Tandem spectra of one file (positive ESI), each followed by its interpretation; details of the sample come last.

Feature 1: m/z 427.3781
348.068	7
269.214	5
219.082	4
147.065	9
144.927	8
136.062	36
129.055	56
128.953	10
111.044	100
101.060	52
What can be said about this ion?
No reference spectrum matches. Ranked ion formulas (unconfirmed): C26H51O4+ (score 0.59, explains 42%). If right, neutral C26H50O4, [M+H]+. Assuming C26H51O4+: main product ions: 147.065 C6H11O4+, 129.055 C6H9O3+, 111.044 C6H7O2+, 101.060 C5H9O2+. Elutes at 4.4 min.

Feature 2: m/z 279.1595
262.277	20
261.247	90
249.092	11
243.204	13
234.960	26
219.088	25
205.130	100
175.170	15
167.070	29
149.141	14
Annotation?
Tentative composition C16H23O4+. A better scan would help confirm this. Much of the strong signal is not assigned to this ion. Elutes at 4.4 min.

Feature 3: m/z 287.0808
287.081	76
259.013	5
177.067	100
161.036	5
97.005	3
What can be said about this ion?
Tentative composition C9H21O6P2+. Elutes at 4.4 min.
Annotated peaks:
287.081 precursor
177.067 C7H14O3P+
161.036 C6H10O3P+
Ranked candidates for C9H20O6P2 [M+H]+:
CCC1(COP(C)(=O)OC)COP(C)(=O)OC1 (28%)
none of these (72%)

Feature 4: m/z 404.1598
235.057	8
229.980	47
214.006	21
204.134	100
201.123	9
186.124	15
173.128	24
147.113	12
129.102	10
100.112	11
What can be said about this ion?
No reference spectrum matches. No formula scored well. Low-mass fragments fit 147.113 C6H15N2O2+, 129.102 C6H13N2O+, 100.112 C6H14N+. Elutes at 4.2 min.

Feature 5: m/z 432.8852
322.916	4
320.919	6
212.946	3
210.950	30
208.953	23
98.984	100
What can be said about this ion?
Likely inorganic or metal-containing ion. Elutes at 4.3 min.

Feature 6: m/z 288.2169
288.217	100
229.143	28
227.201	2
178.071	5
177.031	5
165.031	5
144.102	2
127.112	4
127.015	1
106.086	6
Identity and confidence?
Tentative composition C15H30NO4+. A better scan would help confirm this. Elutes at 4.2 min.
Annotated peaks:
288.217 precursor
229.143 C12H21O4+
227.201 C14H27O2+
144.102 C7H14NO2+
127.112 C8H15O+
106.086 C4H12NO2+
Ranked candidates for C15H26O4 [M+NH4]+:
Ethylene brassylate, O=C1CCCCCCCCCCCC(=O)OCCO1 (18%)
none of these (82%)

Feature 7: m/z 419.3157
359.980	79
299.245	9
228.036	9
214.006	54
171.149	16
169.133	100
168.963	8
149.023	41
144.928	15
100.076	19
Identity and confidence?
Tentative composition C26H43O4+. A better scan would help confirm this. Much of the strong signal is not assigned to this ion. Elutes at 4.1 min.

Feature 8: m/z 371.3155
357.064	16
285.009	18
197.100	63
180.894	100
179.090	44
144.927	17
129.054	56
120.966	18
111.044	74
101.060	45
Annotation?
Ion C22H43O4+, likely [M+H]+ of C22H42O4; structure open. Much of the strong signal is not assigned to this ion. Elutes at 4.1 min.

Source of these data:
Sample origin: Homo sapiens
Acquired on: LTQ Orbitrap Velos
Material: cultured lung cells, lipid extract
Treatment: mock infection
Time: 36 h
Method: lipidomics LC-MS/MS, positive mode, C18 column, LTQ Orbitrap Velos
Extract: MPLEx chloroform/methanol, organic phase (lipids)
Strain: Calu-3
Dataset: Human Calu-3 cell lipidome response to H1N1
Keywords: omics, lipidomics, H7N9
MassIVE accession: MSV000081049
